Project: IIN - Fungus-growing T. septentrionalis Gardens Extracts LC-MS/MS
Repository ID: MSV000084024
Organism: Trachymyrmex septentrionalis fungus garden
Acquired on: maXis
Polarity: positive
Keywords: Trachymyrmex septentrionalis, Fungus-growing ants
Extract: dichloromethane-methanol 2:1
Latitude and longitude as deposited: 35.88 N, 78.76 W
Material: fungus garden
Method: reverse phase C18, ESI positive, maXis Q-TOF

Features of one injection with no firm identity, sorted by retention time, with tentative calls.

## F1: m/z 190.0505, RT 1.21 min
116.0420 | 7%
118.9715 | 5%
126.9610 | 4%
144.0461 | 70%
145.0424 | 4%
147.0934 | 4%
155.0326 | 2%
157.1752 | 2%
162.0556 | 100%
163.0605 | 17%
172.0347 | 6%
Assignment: Losses from the precursor: CO to 162.0556, CH2O2 to 144.0461. No confident formula. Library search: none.

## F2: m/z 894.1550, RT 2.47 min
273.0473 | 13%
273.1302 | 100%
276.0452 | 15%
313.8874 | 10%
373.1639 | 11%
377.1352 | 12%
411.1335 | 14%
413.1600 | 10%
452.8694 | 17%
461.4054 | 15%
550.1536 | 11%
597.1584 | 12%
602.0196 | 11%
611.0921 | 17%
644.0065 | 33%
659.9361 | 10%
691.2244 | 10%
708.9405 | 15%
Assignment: Tentative composition C27H43N7O19P3S+. Estimated probability 0.52.
Fragment ions: 313.8874 CHNO14PS+; 691.2244 C26H41N6O12P2+; 708.9405 C15H16N6O19P3S+ loss of C12H27N

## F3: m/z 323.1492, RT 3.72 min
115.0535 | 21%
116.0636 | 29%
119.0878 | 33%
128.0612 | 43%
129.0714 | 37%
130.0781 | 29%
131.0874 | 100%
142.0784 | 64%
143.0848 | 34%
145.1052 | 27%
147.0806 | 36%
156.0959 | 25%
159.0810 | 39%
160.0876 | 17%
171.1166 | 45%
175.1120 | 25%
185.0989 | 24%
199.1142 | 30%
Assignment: Ion C17H23O6+, likely [M+H]+ of C17H22O6; structure open.

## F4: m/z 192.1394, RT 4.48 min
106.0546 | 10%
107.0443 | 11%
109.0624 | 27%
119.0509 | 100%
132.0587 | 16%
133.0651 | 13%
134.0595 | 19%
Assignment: [M+H]+ of C12H17NO; best candidate, uncertain: DEET, CCN(CC)C(=O)c1cccc(C)c1. Some main peaks are unassigned, so the spectrum may be mixed.

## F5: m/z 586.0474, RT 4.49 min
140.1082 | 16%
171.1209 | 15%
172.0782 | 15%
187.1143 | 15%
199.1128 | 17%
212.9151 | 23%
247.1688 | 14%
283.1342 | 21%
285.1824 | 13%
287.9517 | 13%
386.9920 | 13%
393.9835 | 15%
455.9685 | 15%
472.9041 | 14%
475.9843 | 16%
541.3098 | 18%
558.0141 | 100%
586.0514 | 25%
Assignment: Losses from the precursor: C2H4 to 558.0141. Fragments with one fitting formula: 140.1082 C8H14NO+. No confident formula. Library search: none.

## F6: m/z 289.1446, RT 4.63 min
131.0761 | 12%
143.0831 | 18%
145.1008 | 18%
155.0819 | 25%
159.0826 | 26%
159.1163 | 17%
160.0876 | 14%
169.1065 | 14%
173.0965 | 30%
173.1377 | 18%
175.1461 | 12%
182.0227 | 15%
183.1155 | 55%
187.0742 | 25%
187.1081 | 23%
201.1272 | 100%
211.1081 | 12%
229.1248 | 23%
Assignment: Ion C17H21O4+, likely [M+H]+ of C17H20O4; structure open. Estimated probability 0.77.
Fragment ions: 145.1008 C11H13+ loss of C6H8O4; 159.1163 C12H15+ loss of C5H6O4; 173.0965 C12H13O+ loss of C5H8O3; 183.1155 C14H15+ loss of C3H6O4; 187.0742 C12H11O2+ loss of C5H10O2; 201.1272 C14H17O+ loss of C3H4O3

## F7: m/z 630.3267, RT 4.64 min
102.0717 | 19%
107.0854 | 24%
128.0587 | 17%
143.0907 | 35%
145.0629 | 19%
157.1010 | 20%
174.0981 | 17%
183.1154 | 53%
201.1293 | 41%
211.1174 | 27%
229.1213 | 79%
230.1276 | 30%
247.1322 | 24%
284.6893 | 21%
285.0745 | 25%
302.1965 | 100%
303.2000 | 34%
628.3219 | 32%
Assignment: Tentative composition C34H48NO10+. This ion alone may not settle the call. Estimated probability 0.73.
Fragment ions: 107.0854 C8H11+; 157.1010 C12H13+; 183.1154 C14H15+; 211.1174 C8H19O6+; 229.1213 C15H17O2+; 247.1322 C15H19O3+; 285.0745 C16H13O5+; 302.1965 C15H28NO5+

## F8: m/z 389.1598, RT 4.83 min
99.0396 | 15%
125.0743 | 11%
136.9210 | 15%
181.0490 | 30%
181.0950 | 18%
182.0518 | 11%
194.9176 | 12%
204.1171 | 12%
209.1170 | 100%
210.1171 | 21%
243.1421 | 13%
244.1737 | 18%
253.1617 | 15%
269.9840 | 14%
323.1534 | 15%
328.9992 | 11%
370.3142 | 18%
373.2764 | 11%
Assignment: Tentative composition C21H25O7+. Some main peaks are unassigned, so the spectrum may be mixed.
